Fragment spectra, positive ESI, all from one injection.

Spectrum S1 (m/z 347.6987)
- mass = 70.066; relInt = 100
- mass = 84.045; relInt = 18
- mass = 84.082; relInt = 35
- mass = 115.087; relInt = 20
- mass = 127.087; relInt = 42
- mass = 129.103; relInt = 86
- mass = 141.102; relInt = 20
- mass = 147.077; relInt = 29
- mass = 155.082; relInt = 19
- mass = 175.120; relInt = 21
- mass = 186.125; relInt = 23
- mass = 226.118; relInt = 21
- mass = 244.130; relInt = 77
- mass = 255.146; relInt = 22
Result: Small ions: 115.087 C5H11N2O+, 84.082 C5H10N+, 84.045 C4H6NO+, 70.066 C4H8N+. Commonly read as 84.082 (lysine or pipecolate immonium), 84.045 (glutamate or glutamine fragment), 70.066 (proline immonium), though other structures fit. RT = 42 s

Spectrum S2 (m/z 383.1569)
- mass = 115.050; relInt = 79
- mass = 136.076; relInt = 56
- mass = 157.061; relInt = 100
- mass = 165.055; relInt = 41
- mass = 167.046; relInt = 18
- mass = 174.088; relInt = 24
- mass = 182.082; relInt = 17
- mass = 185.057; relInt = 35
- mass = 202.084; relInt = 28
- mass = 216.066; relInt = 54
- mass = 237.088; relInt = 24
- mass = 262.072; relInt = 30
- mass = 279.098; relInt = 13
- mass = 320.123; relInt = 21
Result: [M+H]+ of C16H22N4O7; probably Ser-Asn-Tyr, NC(=O)CC(NC(=O)C(N)CO)C(=O)NC(Cc1ccc(O)cc1)C(=O)O or a near isomer. Class: Polypeptides. RT = 40 s.
Peak assignments: 115.050 C4H7N2O2+; 136.076 C8H10NO+; 157.061 C6H9N2O3+; 165.055 C9H9O3+; 167.046 C7H7N2O3+; 174.088 C6H12N3O3+; 182.082 C9H12NO3+; 185.057 C7H9N2O4+; 202.084 C7H12N3O4+; 216.066 C12H10NO3+; 237.088 C11H13N2O4+; 262.072 C13H12NO5+; 279.098 C13H15N2O5+; 320.123 C15H18N3O5+ (loss of CH5NO2)
Chance of each structure for C16H22N4O7 [M+H]+: Ser-Asn-Tyr, NC(=O)CC(NC(=O)C(N)CO)C(=O)NC(Cc1ccc(O)cc1)C(=O)O: 0.70; other: 0.30

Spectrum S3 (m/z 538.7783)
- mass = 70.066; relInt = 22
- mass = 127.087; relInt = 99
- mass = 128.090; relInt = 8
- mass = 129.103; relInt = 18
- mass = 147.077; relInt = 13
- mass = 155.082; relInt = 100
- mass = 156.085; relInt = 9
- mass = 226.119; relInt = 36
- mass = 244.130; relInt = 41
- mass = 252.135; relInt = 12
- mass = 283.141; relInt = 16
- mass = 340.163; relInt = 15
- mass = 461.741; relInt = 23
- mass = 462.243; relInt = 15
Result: Small ions: 70.066 C4H8N+. Commonly read as 70.066 (proline immonium), though other structures fit. RT = 48 s

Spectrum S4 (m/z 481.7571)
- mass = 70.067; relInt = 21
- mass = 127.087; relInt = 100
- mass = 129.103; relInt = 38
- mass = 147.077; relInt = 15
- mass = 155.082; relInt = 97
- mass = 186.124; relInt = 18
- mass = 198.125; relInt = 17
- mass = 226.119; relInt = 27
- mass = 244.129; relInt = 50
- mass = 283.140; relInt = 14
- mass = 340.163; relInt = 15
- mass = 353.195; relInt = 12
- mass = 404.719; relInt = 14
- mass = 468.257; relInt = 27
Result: Small ions: 70.067 C4H8N+. Commonly read as 70.067 (proline immonium), though other structures fit. RT = 53 s

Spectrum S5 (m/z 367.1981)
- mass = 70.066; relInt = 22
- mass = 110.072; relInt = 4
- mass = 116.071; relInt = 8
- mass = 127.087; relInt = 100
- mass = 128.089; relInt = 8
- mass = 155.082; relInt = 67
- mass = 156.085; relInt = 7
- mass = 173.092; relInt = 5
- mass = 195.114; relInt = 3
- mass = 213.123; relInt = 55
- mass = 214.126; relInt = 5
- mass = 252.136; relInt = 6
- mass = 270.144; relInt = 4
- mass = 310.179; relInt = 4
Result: [M+H]+ of C17H26N4O5; a weak lead is NCC(=O)N1CCCC1C(=O)N1CCCC1C(=O)N1CCCC1C(=O)O or something close to it. RT = 34 s.
Peak assignments: 70.066 C4H8N+; 116.071 C5H10NO2+; 127.087 C6H11N2O+; 155.082 C7H11N2O2+; 173.092 C7H13N2O3+; 213.123 C10H17N2O3+; 252.136 C12H18N3O3+
Chance of each structure for C17H26N4O5 [M+H]+: NCC(=O)N1CCCC1C(=O)N1CCCC1C(=O)N1CCCC1C(=O)O: 0.65; other: 0.35

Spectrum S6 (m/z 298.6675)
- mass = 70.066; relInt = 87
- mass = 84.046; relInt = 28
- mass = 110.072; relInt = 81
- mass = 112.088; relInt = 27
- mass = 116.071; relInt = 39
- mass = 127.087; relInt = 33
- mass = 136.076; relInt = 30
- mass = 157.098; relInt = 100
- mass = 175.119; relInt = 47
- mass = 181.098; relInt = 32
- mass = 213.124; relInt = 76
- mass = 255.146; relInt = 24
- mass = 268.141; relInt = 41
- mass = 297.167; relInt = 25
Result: Small ions: 84.046 C4H6NO+, 70.066 C4H8N+. Commonly read as 84.046 (glutamate or glutamine fragment), 70.066 (proline immonium), though other structures fit. RT = 33 s

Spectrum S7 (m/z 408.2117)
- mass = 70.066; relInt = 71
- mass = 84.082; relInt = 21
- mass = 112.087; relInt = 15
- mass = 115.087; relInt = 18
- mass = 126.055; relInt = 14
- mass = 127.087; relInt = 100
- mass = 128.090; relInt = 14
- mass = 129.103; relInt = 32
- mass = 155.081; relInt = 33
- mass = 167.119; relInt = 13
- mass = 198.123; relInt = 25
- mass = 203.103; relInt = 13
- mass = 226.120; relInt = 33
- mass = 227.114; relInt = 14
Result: Small ions: 115.087 C5H11N2O+, 84.082 C5H10N+, 70.066 C4H8N+. Commonly read as 84.082 (lysine or pipecolate immonium), 70.066 (proline immonium), though other structures fit. RT = 60 s

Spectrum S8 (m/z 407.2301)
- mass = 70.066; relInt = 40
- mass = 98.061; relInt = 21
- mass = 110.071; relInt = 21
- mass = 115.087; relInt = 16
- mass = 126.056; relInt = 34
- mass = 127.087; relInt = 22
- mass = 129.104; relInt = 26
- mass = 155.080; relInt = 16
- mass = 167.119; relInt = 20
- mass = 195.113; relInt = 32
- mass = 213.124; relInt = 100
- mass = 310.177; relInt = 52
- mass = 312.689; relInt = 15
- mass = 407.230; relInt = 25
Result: Ion C20H31N4O5+, likely [M+H]+ of C20H30N4O5; structure open. This scan alone may not settle the call. RT = 76 s.
Peak assignments: 70.066 C4H8N+; 98.061 C5H8NO+; 110.071 C5H8N3+; 115.087 C5H11N2O+; 126.056 C6H8NO2+; 127.087 C6H11N2O+; 129.104 C6H13N2O+; 167.119 C9H15N2O+; 195.113 C10H15N2O2+; 213.124 C10H17N2O3+; 310.177 C15H24N3O4+ (loss of C5H7NO); 407.230 C20H31N4O5+ precursor
Chance of each structure for C20H30N4O5 [M+H]+: O=C(O)C1CCCN1C(=O)C1CCCN1C(=O)C1CCCN1C(=O)C1CCCN1 (in silico): 0.16; O=C(OC(=O)C1CCCN1C(=O)C1CCCN1)C1CCCN1C(=O)C1CCCN1: 0.05; other: 0.79

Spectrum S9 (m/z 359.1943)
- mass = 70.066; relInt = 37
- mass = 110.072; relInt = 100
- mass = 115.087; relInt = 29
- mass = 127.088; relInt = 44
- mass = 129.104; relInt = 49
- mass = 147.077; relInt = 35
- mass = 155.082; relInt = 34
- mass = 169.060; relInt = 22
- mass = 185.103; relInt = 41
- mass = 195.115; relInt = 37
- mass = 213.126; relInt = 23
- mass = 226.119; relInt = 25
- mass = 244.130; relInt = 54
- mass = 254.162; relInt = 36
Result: Tentative composition C15H27N4O6+. RT = 70 s.
Peak assignments: 70.066 C4H8N+; 110.072 C5H8N3+; 115.087 C5H11N2O+; 127.088 C6H11N2O+; 129.104 C6H13N2O+; 147.077 C5H11N2O3+; 155.082 C7H11N2O2+; 169.060 C7H9N2O3+; 185.103 C7H13N4O2+; 195.115 C10H15N2O2+; 213.126 C10H17N2O3+; 226.119 C10H16N3O3+; 244.130 C10H18N3O4+; 254.162 C10H24NO6+
Chance of each structure for C15H26N4O6 [M+H]+: CC(C)(O)C(N)C(=O)N1CCCC1C(=O)NC(CCC(N)=O)C(=O)O (in silico): 0.12; other: 0.88

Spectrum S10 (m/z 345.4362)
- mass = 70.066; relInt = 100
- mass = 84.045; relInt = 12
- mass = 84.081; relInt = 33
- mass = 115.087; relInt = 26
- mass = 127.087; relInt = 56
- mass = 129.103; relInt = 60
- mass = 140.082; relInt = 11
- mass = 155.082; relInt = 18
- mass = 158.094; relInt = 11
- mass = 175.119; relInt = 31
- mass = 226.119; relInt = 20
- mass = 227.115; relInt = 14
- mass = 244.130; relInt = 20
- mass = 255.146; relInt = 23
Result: Small ions: 115.087 C5H11N2O+, 84.081 C5H10N+, 70.066 C4H8N+. Commonly read as 84.081 (lysine or pipecolate immonium), 70.066 (proline immonium), though other structures fit. RT = 38 s

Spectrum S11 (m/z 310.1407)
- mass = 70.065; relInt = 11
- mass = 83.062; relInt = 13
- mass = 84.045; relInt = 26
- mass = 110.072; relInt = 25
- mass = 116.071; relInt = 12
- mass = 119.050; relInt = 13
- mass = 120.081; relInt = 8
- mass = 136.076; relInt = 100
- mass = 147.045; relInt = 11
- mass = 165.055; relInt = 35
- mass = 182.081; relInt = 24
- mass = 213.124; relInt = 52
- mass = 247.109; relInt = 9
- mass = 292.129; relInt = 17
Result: [M+H]+ of C14H19N3O5; a weak lead is Gln-Tyr, NC(=O)CCC(N)C(=O)NC(Cc1ccc(O)cc1)C(=O)O or something close to it. Class: Carboxylic acids and derivatives. RT = 39 s.
Peak assignments: 70.065 C4H8N+; 83.062 C4H7N2+; 84.045 C4H6NO+; 110.072 C5H8N3+; 116.071 C5H10NO2+; 119.050 C8H7O+; 120.081 C8H10N+; 136.076 C8H10NO+; 147.045 C9H7O2+; 165.055 C9H9O3+; 182.081 C9H12NO3+; 213.124 C10H17N2O3+ (loss of C4H3NO2); 247.109 C13H15N2O3+ (loss of CH5NO2); 292.129 C14H18N3O4+ (loss of H2O)
Chance of each structure for C14H19N3O5 [M+H]+: Gln-Tyr, NC(=O)CCC(N)C(=O)NC(Cc1ccc(O)cc1)C(=O)O: 0.63; other: 0.37

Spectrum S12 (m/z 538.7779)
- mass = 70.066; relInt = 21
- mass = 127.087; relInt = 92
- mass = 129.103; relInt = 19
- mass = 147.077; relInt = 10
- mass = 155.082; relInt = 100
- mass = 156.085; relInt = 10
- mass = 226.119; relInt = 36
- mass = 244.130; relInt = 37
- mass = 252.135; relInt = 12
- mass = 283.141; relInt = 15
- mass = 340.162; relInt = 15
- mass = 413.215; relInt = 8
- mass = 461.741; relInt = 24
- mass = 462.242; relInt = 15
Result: Small ions: 70.066 C4H8N+. Commonly read as 70.066 (proline immonium), though other structures fit. RT = 49 s

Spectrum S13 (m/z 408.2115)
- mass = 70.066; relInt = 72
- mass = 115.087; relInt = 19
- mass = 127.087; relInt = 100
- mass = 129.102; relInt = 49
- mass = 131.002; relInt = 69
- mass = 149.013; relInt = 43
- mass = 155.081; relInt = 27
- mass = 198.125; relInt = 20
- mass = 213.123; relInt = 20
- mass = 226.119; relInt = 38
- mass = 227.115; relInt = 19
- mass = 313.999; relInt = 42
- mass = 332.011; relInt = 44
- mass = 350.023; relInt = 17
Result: Small ions: 115.087 C5H11N2O+, 70.066 C4H8N+. Commonly read as 70.066 (proline immonium), though other structures fit. RT = 66 s

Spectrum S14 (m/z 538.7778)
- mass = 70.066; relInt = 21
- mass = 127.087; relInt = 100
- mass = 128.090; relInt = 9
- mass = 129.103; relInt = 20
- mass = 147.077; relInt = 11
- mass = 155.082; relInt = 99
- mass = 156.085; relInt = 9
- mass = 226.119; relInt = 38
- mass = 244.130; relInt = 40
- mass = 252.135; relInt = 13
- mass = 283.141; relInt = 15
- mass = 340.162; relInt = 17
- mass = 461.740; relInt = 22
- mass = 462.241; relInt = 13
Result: Small ions: 70.066 C4H8N+. Commonly read as 70.066 (proline immonium), though other structures fit. RT = 51 s

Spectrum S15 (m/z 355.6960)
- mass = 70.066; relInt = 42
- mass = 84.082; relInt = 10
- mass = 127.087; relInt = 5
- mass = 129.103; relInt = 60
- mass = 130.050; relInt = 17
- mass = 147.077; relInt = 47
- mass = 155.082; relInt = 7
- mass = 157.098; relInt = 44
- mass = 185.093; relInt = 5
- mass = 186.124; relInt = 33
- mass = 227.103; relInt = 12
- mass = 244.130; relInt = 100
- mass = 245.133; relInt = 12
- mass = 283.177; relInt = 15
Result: Small ions: 84.082 C5H10N+, 70.066 C4H8N+. Commonly read as 70.066 (proline immonium), though other structures fit. RT = 36 s

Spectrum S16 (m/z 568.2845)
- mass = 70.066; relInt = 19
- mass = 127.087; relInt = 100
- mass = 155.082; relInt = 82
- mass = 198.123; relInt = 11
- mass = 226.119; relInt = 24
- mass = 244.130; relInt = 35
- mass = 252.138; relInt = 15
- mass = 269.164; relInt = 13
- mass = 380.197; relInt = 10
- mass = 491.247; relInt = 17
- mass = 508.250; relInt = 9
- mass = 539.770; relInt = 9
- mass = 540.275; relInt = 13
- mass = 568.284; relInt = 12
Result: Small ions: 70.066 C4H8N+. Commonly read as 70.066 (proline immonium), though other structures fit. RT = 71 s

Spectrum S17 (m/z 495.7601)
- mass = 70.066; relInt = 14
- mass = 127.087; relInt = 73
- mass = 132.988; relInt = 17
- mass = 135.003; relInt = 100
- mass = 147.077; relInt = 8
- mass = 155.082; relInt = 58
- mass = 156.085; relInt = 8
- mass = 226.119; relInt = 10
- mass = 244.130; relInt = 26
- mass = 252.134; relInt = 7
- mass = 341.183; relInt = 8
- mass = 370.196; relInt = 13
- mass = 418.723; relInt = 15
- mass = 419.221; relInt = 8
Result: Small ions: 70.066 C4H8N+. RT = 77 s

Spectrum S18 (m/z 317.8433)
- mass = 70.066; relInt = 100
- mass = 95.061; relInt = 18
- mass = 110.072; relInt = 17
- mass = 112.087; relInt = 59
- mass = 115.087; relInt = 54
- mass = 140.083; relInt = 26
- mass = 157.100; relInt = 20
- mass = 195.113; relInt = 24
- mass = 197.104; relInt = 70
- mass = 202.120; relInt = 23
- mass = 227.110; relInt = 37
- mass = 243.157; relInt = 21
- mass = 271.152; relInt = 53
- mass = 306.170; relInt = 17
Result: Small ions: 115.087 C5H11N2O+, 70.066 C4H8N+. Commonly read as 70.066 (proline immonium), though other structures fit. RT = 53 s

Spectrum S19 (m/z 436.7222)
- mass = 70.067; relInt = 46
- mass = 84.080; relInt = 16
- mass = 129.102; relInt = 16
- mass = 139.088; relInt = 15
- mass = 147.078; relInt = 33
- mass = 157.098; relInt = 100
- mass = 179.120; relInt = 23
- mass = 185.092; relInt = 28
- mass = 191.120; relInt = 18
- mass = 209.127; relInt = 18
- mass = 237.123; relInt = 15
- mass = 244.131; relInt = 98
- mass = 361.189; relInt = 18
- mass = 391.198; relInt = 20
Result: Small ions: 84.080 C5H10N+, 70.067 C4H8N+. Commonly read as 84.080 (lysine or pipecolate immonium), 70.067 (proline immonium), though other structures fit. RT = 45 s

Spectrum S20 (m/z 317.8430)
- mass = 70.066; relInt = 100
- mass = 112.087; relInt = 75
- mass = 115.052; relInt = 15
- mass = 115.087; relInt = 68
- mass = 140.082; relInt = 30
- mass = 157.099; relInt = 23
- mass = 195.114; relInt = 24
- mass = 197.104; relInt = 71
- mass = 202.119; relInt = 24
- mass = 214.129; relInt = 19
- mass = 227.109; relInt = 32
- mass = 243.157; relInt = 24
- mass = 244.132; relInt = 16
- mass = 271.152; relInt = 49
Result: Small ions: 115.087 C5H11N2O+, 70.066 C4H8N+. Commonly read as 70.066 (proline immonium), though other structures fit. RT = 54 s

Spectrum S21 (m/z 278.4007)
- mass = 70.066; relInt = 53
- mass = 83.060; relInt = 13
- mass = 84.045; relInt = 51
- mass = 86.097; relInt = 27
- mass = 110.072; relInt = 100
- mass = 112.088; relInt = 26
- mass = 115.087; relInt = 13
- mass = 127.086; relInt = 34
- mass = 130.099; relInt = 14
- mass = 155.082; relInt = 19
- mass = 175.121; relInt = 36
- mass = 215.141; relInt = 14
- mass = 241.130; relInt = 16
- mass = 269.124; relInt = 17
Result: Small ions: 70.066 C4H8N+. Commonly read as 70.066 (proline immonium), though other structures fit. RT = 36 s

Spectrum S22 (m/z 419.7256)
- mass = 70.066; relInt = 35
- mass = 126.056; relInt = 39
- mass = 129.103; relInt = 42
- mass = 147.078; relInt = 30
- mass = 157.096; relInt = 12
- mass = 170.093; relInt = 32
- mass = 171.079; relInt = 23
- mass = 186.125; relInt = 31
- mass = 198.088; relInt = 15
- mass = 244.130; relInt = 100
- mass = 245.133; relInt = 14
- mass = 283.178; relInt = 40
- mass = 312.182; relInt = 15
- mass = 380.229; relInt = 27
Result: Small ions: 70.066 C4H8N+. Commonly read as 70.066 (proline immonium), though other structures fit. RT = 70 s

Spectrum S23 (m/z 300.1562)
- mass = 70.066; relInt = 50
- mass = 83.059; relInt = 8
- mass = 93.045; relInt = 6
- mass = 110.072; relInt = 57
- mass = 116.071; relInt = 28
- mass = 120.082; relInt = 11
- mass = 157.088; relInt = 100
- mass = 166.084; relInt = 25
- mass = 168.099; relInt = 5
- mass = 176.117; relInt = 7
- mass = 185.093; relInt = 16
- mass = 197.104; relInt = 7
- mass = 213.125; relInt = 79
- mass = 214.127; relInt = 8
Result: [M+H]+ of C13H21N3O5; a weak lead is Ser-Pro-Pro, NC(CO)C(=O)N1CCCC1C(=O)N1CCCC1C(=O)O or something close to it. This scan alone may not settle the call. RT = 56 s.
Peak assignments: 70.066 C4H8N+; 83.059 C4H7N2+; 93.045 C5H5N2+; 110.072 C5H8N3+; 116.071 C5H10NO2+; 120.082 C8H10N+; 157.088 C8H13O3+; 168.099 C4H14N3O4+; 185.093 C8H13N2O3+; 213.125 C10H17N2O3+ (loss of C3H5NO2)
Chance of each structure for C13H21N3O5 [M+H]+: Ser-Pro-Pro, NC(CO)C(=O)N1CCCC1C(=O)N1CCCC1C(=O)O: 0.56; other: 0.44

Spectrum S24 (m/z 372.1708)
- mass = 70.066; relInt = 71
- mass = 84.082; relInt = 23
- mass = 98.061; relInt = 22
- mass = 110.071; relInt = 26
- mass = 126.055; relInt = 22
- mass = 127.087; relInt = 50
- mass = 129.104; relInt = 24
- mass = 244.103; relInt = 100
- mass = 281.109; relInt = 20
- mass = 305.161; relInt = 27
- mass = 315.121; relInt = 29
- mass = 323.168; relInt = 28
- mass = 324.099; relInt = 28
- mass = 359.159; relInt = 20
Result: Neutral losses: C3H9NO2 to 281.109. Small ions: 84.082 C5H10N+, 70.066 C4H8N+. Commonly read as 84.082 (lysine or pipecolate immonium), 70.066 (proline immonium), though other structures fit. RT = 50 s

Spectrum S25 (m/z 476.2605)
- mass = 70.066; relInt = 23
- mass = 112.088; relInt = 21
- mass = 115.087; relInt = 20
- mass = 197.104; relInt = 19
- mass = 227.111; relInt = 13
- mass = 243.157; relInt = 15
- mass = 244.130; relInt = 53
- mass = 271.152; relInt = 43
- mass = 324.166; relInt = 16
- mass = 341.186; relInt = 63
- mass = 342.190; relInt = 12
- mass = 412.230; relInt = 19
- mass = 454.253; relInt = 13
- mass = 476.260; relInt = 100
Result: Small ions: 115.087 C5H11N2O+, 70.066 C4H8N+. Commonly read as 70.066 (proline immonium), though other structures fit. RT = 53 s

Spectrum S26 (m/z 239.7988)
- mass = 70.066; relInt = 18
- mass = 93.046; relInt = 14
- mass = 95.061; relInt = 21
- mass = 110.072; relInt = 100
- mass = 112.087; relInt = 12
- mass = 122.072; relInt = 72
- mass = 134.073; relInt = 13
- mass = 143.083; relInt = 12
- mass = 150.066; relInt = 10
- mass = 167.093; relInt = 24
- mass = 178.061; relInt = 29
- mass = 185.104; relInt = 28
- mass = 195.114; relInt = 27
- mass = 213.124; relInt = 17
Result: Unassigned. RT = 69 s

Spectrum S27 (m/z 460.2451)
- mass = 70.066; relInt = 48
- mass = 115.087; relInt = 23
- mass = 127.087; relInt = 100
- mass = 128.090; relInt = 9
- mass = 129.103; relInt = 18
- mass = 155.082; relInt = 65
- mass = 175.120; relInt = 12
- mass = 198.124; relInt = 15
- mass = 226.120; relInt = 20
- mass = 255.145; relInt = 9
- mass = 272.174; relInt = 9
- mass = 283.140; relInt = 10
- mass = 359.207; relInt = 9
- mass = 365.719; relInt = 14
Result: Small ions: 115.087 C5H11N2O+, 70.066 C4H8N+. Commonly read as 70.066 (proline immonium), though other structures fit. Ranked ion formulas (unconfirmed): C24H34N3O6+, score 0.14. RT = 40 s

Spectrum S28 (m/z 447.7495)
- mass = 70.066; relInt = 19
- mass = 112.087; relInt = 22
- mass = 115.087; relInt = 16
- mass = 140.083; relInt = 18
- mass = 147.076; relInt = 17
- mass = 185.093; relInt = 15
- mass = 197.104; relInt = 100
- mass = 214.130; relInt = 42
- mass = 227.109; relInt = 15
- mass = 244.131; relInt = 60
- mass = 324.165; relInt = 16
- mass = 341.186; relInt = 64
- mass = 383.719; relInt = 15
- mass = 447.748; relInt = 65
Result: Small ions: 147.076 C5H11N2O3+, 115.087 C5H11N2O+, 70.066 C4H8N+. Commonly read as 70.066 (proline immonium), though other structures fit. RT = 50 s

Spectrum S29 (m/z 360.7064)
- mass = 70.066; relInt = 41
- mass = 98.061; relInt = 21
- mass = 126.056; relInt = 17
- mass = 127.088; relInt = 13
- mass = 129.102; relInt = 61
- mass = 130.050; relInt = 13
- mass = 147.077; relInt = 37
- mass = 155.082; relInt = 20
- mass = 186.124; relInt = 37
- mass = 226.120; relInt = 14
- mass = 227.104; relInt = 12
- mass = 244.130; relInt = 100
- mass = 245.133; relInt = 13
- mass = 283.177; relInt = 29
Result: Small ions: 70.066 C4H8N+. Commonly read as 70.066 (proline immonium), though other structures fit. RT = 48 s

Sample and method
Source: Homo sapiens
MS platform: maXis
Treatment: after tooth brushing
Time: time point 9
Material: saliva
Extract: methanol
Data set: SEED - Saliva Metabolomics
Keywords: SEED, Saliva
